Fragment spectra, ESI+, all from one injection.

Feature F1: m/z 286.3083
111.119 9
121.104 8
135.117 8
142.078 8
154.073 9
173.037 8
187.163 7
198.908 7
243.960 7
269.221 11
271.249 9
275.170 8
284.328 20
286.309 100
No formula scored well. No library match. It comes off at 10.6 min.

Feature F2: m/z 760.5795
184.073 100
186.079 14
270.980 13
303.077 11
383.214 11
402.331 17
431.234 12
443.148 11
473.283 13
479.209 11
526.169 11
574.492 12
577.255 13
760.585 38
Ion formula probably C42H83NO8P+. A better scan would help confirm this. (p = 0.59). It comes off at 12.2 min.
Assigned peaks: 184.073 = C5H15NO4P+; 574.492 = C33H69NO4P+; 760.585 = precursor

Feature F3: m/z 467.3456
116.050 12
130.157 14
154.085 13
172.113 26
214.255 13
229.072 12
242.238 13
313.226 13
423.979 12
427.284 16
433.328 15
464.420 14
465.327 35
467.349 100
Low-mass fragments fit 130.157 C8H20N+. No formula scored well. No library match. It comes off at 13.1 min.

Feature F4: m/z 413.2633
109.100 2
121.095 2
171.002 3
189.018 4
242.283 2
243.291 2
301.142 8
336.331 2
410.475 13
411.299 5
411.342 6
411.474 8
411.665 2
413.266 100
Ion formula probably C24H38NaO4+. A better scan would help confirm this. It comes off at 13.3 min.

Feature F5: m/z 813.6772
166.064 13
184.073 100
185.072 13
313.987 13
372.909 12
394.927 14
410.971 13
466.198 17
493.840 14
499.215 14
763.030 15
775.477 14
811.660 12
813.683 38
Ion formula probably C47H94N2O6P+. A better scan would help confirm this. Much of the strong signal is not assigned to this ion. It comes off at 11.4 min.

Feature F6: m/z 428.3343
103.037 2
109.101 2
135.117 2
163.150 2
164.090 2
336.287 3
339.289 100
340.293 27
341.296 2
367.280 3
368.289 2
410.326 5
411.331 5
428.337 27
Tentative formulas, best first: C24H46NO5+ (82% of fragment height). The first would be C24H45NO5 as [M+H]+. Under C24H46NO5+: peaks explained: 410.326 C24H44NO4+, 339.289 C21H39O3+. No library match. It comes off at 9.5 min.

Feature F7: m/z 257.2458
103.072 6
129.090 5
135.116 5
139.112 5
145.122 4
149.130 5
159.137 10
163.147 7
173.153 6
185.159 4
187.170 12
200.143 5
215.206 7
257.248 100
Composition C16H33O2+; not identified further. A better scan would help confirm this. It comes off at 12.4 min.

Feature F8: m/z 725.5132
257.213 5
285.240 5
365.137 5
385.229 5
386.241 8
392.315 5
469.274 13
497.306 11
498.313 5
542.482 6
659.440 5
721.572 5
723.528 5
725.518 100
Tentative formulas, best first: C41H74O8P+ (86% of fragment height). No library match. It comes off at 12.8 min.

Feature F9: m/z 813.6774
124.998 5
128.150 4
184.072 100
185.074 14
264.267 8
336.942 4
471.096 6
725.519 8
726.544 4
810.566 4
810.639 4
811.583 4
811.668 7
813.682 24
Ion C47H94N2O6P+, likely [M+H]+ of C47H93N2O6P; structure open. A better scan would help confirm this. (p = 0.84). It comes off at 12.9 min.
Assigned peaks: 184.072 = C5H15NO4P+; 264.267 = C18H34N+; 813.682 = precursor

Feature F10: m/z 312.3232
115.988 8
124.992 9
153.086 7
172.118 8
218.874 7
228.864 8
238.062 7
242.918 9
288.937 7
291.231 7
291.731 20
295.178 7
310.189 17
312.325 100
No formula scored well. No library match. It comes off at 9.4 min.

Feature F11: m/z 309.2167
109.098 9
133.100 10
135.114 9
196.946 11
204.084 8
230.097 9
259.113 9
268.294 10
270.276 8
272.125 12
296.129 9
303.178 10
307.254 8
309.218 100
Composition C20H30NaO+; not identified further. This ion alone may not settle the call. It comes off at 11.8 min.

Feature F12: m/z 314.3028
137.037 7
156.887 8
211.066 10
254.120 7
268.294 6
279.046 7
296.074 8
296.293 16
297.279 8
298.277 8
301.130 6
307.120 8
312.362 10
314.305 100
Ion formula probably C19H40NO2+. A better scan would help confirm this. It comes off at 11.3 min.

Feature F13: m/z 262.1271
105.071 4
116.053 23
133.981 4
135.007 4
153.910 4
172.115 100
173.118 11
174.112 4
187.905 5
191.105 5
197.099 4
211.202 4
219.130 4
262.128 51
Ion formula probably C12H24NOS2+. (p = 0.51). It comes off at 9.4 min.
Assigned peaks: 116.053 = C5H10NS+; 172.115 = C9H18NS+ loss of C3H6OS; 262.128 = precursor

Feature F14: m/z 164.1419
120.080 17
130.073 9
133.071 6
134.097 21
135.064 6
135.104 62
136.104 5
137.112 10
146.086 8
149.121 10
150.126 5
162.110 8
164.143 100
Ion C11H18N+, likely [M+H]+ of C11H17N; structure open. (p = 0.87). It comes off at 12.5 min.
Assigned peaks: 120.080 = C8H10N+ loss of C3H8; 134.097 = C9H12N+ loss of C2H6; 164.143 = precursor

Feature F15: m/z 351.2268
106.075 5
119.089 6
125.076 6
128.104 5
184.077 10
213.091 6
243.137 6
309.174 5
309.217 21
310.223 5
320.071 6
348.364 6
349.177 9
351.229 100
Precursor loses C2H2O to 309.217. No formula scored well. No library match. It comes off at 11.6 min.

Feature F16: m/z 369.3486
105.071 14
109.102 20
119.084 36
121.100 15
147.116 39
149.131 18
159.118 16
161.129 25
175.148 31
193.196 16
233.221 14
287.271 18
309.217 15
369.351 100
Ion formula probably C27H45+. A better scan would help confirm this. (p = 0.77). It comes off at 12.1 min.
Assigned peaks: 105.071 = C8H9+; 109.102 = C8H13+; 119.084 = C9H11+; 121.100 = C9H13+; 147.116 = C11H15+; 149.131 = C11H17+; 175.148 = C13H19+; 193.196 = C14H25+; 287.271 = C21H35+ loss of C6H10; 369.351 = precursor

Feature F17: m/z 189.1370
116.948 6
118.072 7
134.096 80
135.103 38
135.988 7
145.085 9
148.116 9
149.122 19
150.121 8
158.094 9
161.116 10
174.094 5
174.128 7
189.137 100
Composition C12H17N2+; not identified further. A better scan would help confirm this. (p = 0.97). It comes off at 13.0 min.
Assigned peaks: 134.096 = C9H12N+ loss of C3H5N; 158.094 = C11H12N+ loss of CH5N; 189.137 = precursor

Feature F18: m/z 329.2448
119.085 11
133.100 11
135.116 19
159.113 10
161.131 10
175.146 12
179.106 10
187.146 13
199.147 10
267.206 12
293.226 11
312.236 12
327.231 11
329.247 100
Ion formula probably C20H34NaO2+. (p = 0.66). It comes off at 11.6 min.
Assigned peaks: 119.085 = C9H11+; 179.106 = C11H15O2+; 329.247 = precursor

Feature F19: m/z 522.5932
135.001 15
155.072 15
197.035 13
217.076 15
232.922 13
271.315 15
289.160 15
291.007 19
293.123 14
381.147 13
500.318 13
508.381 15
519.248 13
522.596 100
Ion formula probably C36H76N+. A better scan would help confirm this. Much of the strong signal is not assigned to this ion. It comes off at 12.1 min.

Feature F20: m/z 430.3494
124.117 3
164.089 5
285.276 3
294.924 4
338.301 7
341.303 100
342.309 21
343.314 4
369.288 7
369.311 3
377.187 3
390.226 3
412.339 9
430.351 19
Tentative formulas, best first: C24H48NO5+ (57% of fragment height). The first would be C24H47NO5 as [M+H]+. Under C24H48NO5+: fragment formulas: 412.339 C24H46NO4+, 341.303 C21H41O3+, 338.301 C21H40NO2+. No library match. It comes off at 10.3 min.

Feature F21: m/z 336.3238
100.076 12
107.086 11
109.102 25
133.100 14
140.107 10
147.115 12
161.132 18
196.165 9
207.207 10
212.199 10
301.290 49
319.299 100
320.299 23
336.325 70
Ion formula probably C22H42NO+. A better scan would help confirm this. (p = 0.63). It comes off at 10.8 min.
Assigned peaks: 100.076 = C5H10NO+; 107.086 = C8H11+; 109.102 = C8H13+; 133.100 = C10H13+; 140.107 = C8H14NO+; 147.115 = C11H15+; 161.132 = C12H17+; 212.199 = C13H26NO+; 301.290 = C22H37+ loss of H2O + NH3; 319.299 = C22H39O+ loss of NH3; 336.325 = precursor

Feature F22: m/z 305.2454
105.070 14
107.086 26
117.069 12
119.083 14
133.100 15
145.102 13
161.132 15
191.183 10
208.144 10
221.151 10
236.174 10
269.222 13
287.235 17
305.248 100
Tentatively the lipid FA 20:4 (C20H32O2, [M+H]+). A better scan would help confirm this. (p = 0.51). It comes off at 11.8 min.
Assigned peaks: 105.070 = C8H9+; 107.086 = C8H11+; 117.069 = C9H9+; 119.083 = C9H11+; 133.100 = C10H13+; 145.102 = C11H13+; 161.132 = C12H17+; 221.151 = C14H21O2+ loss of C6H12; 287.235 = C20H31O+ loss of H2O; 305.248 = precursor

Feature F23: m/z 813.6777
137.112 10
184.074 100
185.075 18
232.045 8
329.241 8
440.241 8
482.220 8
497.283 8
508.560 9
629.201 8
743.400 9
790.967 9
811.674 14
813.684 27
Ion C47H94N2O6P+, likely [M+H]+ of C47H93N2O6P; structure open. A better scan would help confirm this. (p = 0.76). It comes off at 11.9 min.

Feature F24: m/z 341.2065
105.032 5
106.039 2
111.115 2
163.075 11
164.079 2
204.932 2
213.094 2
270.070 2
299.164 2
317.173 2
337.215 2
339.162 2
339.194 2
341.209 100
Ion formula probably C20H30NaO3+. This ion alone may not settle the call. It comes off at 9.8 min.

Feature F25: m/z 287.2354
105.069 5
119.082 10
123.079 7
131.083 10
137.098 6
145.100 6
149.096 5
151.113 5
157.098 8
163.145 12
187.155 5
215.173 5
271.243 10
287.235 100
Composition C20H31O+; not identified further. A better scan would help confirm this. It comes off at 12.4 min.

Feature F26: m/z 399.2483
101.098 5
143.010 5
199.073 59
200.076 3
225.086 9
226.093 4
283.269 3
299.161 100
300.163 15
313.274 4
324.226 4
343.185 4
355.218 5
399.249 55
Likely Tri(butoxyethyl)phosphate, CCCCOCCOP(=O)(OCCOCCCC)OCCOCCCC (C18H39O7P, [M+H]+). Class: Organic phosphoric acids and derivatives. (p = 0.90). It comes off at 9.6 min.
Possible structures for C18H39O7P [M+H]+ (probability): Tri(butoxyethyl)phosphate, CCCCOCCOP(=O)(OCCOCCCC)OCCOCCCC (0.90); not listed (0.10)
Assigned peaks: 143.010 = C2H8O5P+; 225.086 = C8H18O5P+; 299.161 = C12H28O6P+ from *OP(=O)(OCCOCCCC)OCCOCCCC; 343.185 = C14H32O7P+ from *OCCOP(=O)(OCCOCCCC)OCCOCCCC; 399.249 = precursor

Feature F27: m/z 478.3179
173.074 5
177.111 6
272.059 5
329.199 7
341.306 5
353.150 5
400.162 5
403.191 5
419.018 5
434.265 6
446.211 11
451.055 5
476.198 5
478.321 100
Ion formula probably C33H40N3+. A better scan would help confirm this. It comes off at 10.1 min.

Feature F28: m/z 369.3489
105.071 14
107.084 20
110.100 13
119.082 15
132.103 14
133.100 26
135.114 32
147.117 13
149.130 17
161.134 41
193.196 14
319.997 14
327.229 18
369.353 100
Ion formula probably C27H45+. A better scan would help confirm this. It comes off at 12.3 min.

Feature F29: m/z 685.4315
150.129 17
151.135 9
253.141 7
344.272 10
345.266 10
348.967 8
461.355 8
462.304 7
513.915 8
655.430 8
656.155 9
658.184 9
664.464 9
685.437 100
Ion formula probably C42H63NaO4P+. This ion alone may not settle the call. It comes off at 13.4 min.

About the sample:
Source: Fusobacterium nucleatum
Instrument: maXis
Preparation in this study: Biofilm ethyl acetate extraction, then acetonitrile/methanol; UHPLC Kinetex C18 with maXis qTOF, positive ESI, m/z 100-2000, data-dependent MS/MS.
Sample metadata: material: biofilm extract
Dataset: LCMS data from oral isolates during in vitro metabolism of sugar and lactate
Tags: oral bacteria
Repository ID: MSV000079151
